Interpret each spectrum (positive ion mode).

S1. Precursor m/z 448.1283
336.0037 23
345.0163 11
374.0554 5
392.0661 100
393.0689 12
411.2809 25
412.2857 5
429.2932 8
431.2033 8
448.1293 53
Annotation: Likely metal adduct ion. Elutes at 273 s.

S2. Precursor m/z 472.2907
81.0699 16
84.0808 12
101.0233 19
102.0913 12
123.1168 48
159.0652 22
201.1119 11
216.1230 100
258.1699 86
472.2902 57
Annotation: Best ion formula, uncertain: C24H42NO8+. This scan alone may not settle the call. Elutes at 272 s.
Annotated peaks: 81.0699: C6H9+; 84.0808: C5H10N+; 101.0233: C4H5O3+; 102.0913: C5H12NO+; 123.1168: C9H15+; 159.0652: C7H11O4+; 201.1119: C10H17O4+; 216.1230: C10H18NO4+; 258.1699: C13H24NO4+; 472.2902: precursor

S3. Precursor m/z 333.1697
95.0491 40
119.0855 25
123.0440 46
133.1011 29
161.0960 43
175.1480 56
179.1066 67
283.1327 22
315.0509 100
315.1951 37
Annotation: The ion is C19H25O5+. Elutes at 275 s.
Annotated peaks: 95.0491: C6H7O+; 119.0855: C9H11+; 123.0440: C7H7O2+; 133.1011: C10H13+; 161.0960: C11H13O+; 175.1480: C13H19+; 179.1066: C11H15O2+; 283.1327: C18H19O3+

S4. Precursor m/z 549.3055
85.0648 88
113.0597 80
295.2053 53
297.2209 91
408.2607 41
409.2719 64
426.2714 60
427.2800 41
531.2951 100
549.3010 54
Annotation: Precursor loses H2O to 531.2951. Fragments with one fitting formula: 113.0597 C6H9O2+, 85.0648 C5H9O+. Elutes at 289 s.

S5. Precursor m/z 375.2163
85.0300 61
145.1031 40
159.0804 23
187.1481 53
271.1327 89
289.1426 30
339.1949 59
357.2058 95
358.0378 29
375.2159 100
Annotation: Ion C22H31O5+, likely [M+H]+ of C22H30O5; structure open. Elutes at 283 s.
Annotated peaks: 159.0804: C11H11O+; 187.1481: C14H19+; 271.1327: C17H19O3+; 289.1426: C17H21O4+; 339.1949: C22H27O3+; 357.2058: C22H29O4+; 375.2159: precursor

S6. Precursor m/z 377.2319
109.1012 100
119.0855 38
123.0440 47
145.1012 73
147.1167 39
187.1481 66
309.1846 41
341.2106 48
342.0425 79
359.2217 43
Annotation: Ion C22H33O5+, likely [M+H]+ of C22H32O5; structure open. Class: Prenol lipids. Elutes at 277 s.
Annotated peaks: 109.1012: C8H13+; 119.0855: C9H11+; 123.0440: C7H7O2+; 145.1012: C11H13+; 147.1167: C11H15+; 187.1481: C14H19+; 309.1846: C21H25O2+; 341.2106: C22H29O3+; 359.2217: C22H31O4+

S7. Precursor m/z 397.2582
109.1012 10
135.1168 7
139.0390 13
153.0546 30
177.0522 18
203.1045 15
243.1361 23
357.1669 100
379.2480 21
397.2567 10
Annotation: Ion C22H37O6+, likely [M+H]+ of C22H36O6; structure open. Some main peaks are unassigned, so the spectrum may be mixed. Elutes at 281 s.

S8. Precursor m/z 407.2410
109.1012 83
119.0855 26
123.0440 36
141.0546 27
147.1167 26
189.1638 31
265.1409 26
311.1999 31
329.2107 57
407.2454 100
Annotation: Fragments with one fitting formula: 147.1167 C11H15+, 141.0546 C7H9O3+, 123.0440 C7H7O2+, 119.0855 C9H11+, 109.1012 C8H13+. Elutes at 279 s.

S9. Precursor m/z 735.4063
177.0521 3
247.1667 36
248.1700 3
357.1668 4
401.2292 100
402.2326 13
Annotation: Ion C41H60NaO10+, likely [M+Na]+ of C41H60O10; structure open. Another ion of the same compound would help confirm this. Elutes at 286 s.
Annotated peaks: 247.1667: C14H24NaO2+; 401.2292: C22H34NaO5+

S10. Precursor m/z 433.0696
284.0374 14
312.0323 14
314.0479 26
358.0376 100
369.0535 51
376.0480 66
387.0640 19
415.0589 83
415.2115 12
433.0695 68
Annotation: Likely iron adduct ion: FeC18H21N2O7+. Elutes at 278 s.

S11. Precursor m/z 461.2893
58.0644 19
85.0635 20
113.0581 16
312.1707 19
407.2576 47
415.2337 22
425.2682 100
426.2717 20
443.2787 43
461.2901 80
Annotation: Ion C27H41O6+, likely [M+H]+ of C27H40O6; structure open. Elutes at 274 s.
Annotated peaks: 407.2576: C27H35O3+; 425.2682: C27H37O4+; 443.2787: C27H39O5+; 461.2901: precursor

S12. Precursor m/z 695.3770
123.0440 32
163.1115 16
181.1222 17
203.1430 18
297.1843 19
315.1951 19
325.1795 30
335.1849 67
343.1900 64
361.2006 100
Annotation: Fragments with one fitting formula: 163.1115 C11H15O+, 123.0440 C7H7O2+. Ranked ion formulas (unconfirmed): C40H55O10+ (score 0.23, explains 97%). Elutes at 280 s.

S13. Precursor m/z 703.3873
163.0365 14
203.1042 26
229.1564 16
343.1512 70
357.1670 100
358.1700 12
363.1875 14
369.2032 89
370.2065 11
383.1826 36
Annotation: Best ion formula, uncertain: C34H56N4NaO10+. Another ion of the same compound would help confirm this. Elutes at 282 s.
Annotated peaks: 163.0365: C7H8NaO3+; 203.1042: C11H16NaO2+; 229.1564: C14H22NaO+; 343.1512: C18H24NaO5+; 357.1670: C19H26NaO5+; 363.1875: C14H27N4O7+; 369.2032: C21H30NaO4+; 383.1826: C21H28NaO5+

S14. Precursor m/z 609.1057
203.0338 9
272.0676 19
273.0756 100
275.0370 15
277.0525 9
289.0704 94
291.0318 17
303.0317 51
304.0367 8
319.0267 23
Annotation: Best ion formula, uncertain: C30H25O12S+. Elutes at 291 s.
Annotated peaks: 203.0338: C11H7O4+; 272.0676: C15H12O5+•; 273.0756: C15H13O5+; 275.0370: C14H11O4S+; 277.0525: C14H13O4S+; 289.0704: C15H13O6+; 291.0318: C14H11O5S+; 303.0317: C15H11O5S+; 319.0267: C15H11O6S+

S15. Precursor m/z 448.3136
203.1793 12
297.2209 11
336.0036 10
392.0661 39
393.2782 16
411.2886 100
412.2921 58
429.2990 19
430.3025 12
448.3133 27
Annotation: Best ion formula, uncertain: C27H43O5+. What was isolated is the M+1 isotope of that ion. Elutes at 284 s.

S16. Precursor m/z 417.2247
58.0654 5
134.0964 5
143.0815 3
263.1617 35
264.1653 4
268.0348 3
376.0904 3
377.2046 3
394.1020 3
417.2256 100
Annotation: Ion C22H34NaO6+, likely [M+Na]+ of C22H34O6; structure open. Elutes at 269 s.
Annotated peaks: 263.1617: C14H24NaO3+; 417.2256: precursor

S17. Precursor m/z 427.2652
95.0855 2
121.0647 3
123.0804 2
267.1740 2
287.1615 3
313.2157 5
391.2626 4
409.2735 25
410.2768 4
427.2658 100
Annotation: Fragments with one fitting formula: 123.0804 C8H11O+, 121.0647 C8H9O+, 95.0855 C7H11+. Elutes at 273 s.

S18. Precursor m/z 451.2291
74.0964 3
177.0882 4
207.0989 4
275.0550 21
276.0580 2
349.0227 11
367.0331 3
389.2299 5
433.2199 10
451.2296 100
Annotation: Best ion formula, uncertain: C22H36NaO8+. This scan alone may not settle the call. Elutes at 279 s.

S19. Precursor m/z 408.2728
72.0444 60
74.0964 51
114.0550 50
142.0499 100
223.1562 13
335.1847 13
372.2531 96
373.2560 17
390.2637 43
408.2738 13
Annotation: Ion C23H38NO5+, likely [M+H]+ of C23H37NO5; structure open. Elutes at 287 s.
Annotated peaks: 72.0444: C3H6NO+; 74.0964: C4H12N+; 114.0550: C5H8NO2+; 142.0499: C6H8NO3+; 223.1562: C13H21NO2+•; 335.1847: C19H27O5+; 372.2531: C23H34NO3+; 390.2637: C23H36NO4+; 408.2738: precursor

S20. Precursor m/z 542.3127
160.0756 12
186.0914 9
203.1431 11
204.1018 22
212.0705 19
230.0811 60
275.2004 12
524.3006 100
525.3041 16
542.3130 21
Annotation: [M+H]+ of C31H43NO7; probably Milbemycin oxime, CC1=CCC2CC(CC3(CCC(C)C(C)O3)O2)OC(=O)C2C=C(C)C(=NO)C3OCC(=CC=CC(C)C1)C23O or a near isomer. Elutes at 287 s.
Ranked candidates for C31H43NO7 [M+H]+: Milbemycin oxime, CC1=CCC2CC(CC3(CCC(C)C(C)O3)O2)OC(=O)C2C=C(C)C(=NO)C3OCC(=CC=CC(C)C1)C23O (0.48); C=CCCC1C(=O)C(C)(C)C(O)CC(=O)OC(c2ccc3oc(CO)nc3c2)CC=C(C)CCCC(C)C1O (0.04); CCC1OC2(CCC1C)CC1CC(CC=CCC(C)C=CC=C3COC4C(=NO)C(C)=CC(C(=O)O1)C34O)O2 (0.03); not listed (0.45)
Annotated peaks: 160.0756: C10H10NO+; 186.0914: C12H12NO+; 203.1431: C14H19O+; 204.1018: C12H14NO2+; 212.0705: C13H10NO2+; 230.0811: C13H12NO3+; 275.2004: C18H27O2+; 524.3006: C31H42NO6+; 542.3130: precursor

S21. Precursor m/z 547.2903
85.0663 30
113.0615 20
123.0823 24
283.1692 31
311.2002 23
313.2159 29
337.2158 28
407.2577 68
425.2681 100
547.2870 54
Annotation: Best ion formula, uncertain: C30H43O9+. Elutes at 291 s.
Annotated peaks: 283.1692: C19H23O2+; 311.2002: C21H27O2+; 313.2159: C21H29O2+; 337.2158: C23H29O2+; 407.2577: C27H35O3+; 425.2681: C27H37O4+; 547.2870: precursor

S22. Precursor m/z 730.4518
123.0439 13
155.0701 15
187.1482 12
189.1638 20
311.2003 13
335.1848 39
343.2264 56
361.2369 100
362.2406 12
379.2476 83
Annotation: Ion C41H64NO10+, likely [M+NH4]+ of C41H60O10; structure open. Elutes at 288 s.
Annotated peaks: 123.0439: C7H7O2+; 155.0701: C8H11O3+; 187.1482: C14H19+; 189.1638: C14H21+; 311.2003: C21H27O2+; 335.1848: C19H27O5+; 343.2264: C22H31O3+; 361.2369: C22H33O4+; 379.2476: C22H35O5+

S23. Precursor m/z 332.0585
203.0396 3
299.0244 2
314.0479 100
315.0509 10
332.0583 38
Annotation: Best ion formula, uncertain: C16H14NO5S+. Elutes at 277 s.
Ranked candidates for C16H13NO5S [M+H]+: Altenusinoide B, COc1cc(O)c(C(=O)O)c(-c2cc(O)c3ncsc3c2C)c1 (0.17); Altenusinoide A, COc1cc(O)c(C(=O)O)c(-c2c(C)cc(O)c3ncsc23)c1 (0.10); not listed (0.73)
Annotated peaks: 314.0479: C16H12NO4S+; 332.0583: precursor

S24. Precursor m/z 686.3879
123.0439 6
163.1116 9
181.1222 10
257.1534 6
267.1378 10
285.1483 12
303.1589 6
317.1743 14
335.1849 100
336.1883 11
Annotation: Ion C38H56NO10+, likely [2M+NH4]+ of C19H26O5; structure open. Another ion of the same compound would help confirm this. Elutes at 288 s.
Annotated peaks: 123.0439: C7H7O2+; 163.1116: C11H15O+; 181.1222: C11H17O2+; 257.1534: C17H21O2+; 267.1378: C18H19O2+; 285.1483: C18H21O3+; 303.1589: C18H23O4+; 317.1743: C19H25O4+; 335.1849: C19H27O5+

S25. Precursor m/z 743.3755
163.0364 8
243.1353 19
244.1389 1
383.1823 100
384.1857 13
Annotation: Best ion formula, uncertain: C42H56NaO10+. Elutes at 280 s.
Annotated peaks: 163.0364: C7H8NaO3+; 243.1353: C14H20NaO2+; 383.1823: C21H28NaO5+

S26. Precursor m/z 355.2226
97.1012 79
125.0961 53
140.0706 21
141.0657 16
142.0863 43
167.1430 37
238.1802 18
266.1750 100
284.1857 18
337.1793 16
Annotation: Ion C18H31N2O5+, likely [M+H]+ of C18H30N2O5; structure open. Elutes at 271 s.
Ranked candidates for C18H30N2O5 [M+H]+: CCC(C)C1OC(=O)C(C)NC(=O)CN(C)C(=O)C(C)(C)C(=O)C1C (0.20); not listed (0.80)
Annotated peaks: 97.1012: C7H13+; 125.0961: C8H13O+; 140.0706: C7H10NO2+; 141.0657: C6H9N2O2+; 142.0863: C7H12NO2+; 167.1430: C11H19O+; 238.1802: C14H24NO2+; 266.1750: C15H24NO3+; 284.1857: C15H26NO4+

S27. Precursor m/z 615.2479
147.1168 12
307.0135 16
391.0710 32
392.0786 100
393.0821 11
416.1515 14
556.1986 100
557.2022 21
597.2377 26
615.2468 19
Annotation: Precursor loses H2O to 597.2377. Ranked ion formulas (unconfirmed): C38H35N2O6+ (score 0.59, explains 84%); C30H39N4O8S+ (score 0.19, explains 88%). The first would be C38H34N2O6 as [M+H]+. If C38H35N2O6+: fragment formulas: 597.2377 C38H33N2O5+, 147.1168 C11H15+. Elutes at 270 s.

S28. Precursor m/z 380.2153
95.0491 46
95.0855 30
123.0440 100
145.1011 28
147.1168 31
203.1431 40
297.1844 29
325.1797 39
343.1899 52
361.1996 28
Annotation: Best ion formula, uncertain: C21H31O6+. What was isolated is the M+1 isotope of that ion. Elutes at 275 s.

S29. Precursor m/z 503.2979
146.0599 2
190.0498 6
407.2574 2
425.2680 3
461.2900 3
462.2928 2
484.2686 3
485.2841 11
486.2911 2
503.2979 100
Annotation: Ion C27H44NaO7+, likely [M+Na]+ of C27H44O7; structure open. Elutes at 283 s.

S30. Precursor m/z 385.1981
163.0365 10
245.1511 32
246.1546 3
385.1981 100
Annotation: Ion C21H30NaO5+, likely [M+Na]+ of C21H30O5; structure open. Elutes at 284 s.
Ranked candidates for C21H30O5 [M+Na]+: Talarolutin A, CC1CC(=O)C2=C(O1)OC1(C)CCC3C(C)(C)C(O)CC(=O)C3(C)C1C2 (0.06); CC1CC(=O)C2=C(O1)OC1(C)CCC3(O)C(C)(C)CCC(=O)C3(C)C1C2 (0.04); not listed (0.90)
Annotated peaks: 163.0365: C7H8NaO3+; 245.1511: C14H22NaO2+; 385.1981: precursor

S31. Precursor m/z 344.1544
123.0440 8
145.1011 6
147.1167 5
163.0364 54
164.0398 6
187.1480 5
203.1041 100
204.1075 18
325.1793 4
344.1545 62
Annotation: Fragments with one fitting formula: 147.1167 C11H15+, 145.1011 C11H13+, 123.0440 C7H7O2+. Elutes at 275 s.

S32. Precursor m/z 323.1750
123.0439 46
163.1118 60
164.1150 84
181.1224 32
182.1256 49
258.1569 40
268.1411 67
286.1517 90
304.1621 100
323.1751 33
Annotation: Fragments with one fitting formula: 163.1118 C11H15O+, 123.0439 C7H7O2+. Elutes at 272 s.

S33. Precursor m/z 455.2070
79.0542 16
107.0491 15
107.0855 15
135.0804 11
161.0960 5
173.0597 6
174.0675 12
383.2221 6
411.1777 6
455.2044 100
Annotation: Best ion formula, uncertain: C26H31O7+. Elutes at 272 s.
Ranked candidates for C26H30O7 [M+H]+: Bulgarialactone D, CCC(C)C=CC=CC=CC(=O)C=C(O)C1=C2CC3=C(COC(CO)C3)C(=O)C2(C)OC1=O (0.14); CC(O)CC1=CC2=CC(=O)C3(C)OC(=O)C(C(=O)C=CC=CC=CC(C)C(C)O)C3C2=CO1 (in silico) (0.04); not listed (0.82)
Annotated peaks: 79.0542: C6H7+; 107.0491: C7H7O+; 107.0855: C8H11+; 135.0804: C9H11O+; 161.0960: C11H13O+; 173.0597: C11H9O2+; 174.0675: C11H10O2+•; 383.2221: C24H31O4+; 455.2044: precursor

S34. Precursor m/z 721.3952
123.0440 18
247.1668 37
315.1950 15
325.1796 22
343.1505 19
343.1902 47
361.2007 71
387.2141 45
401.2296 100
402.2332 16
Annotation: The ion is C42H57O10+. This scan alone may not settle the call. Elutes at 279 s.

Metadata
Source: Alternaria
MS platform: Q Exactive
Time: 3 weeks
Method: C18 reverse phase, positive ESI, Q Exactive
Material: fungal culture extract
Extract: ethyl acetate
Title: Chemical and Genetic Fungal Diversity
Repository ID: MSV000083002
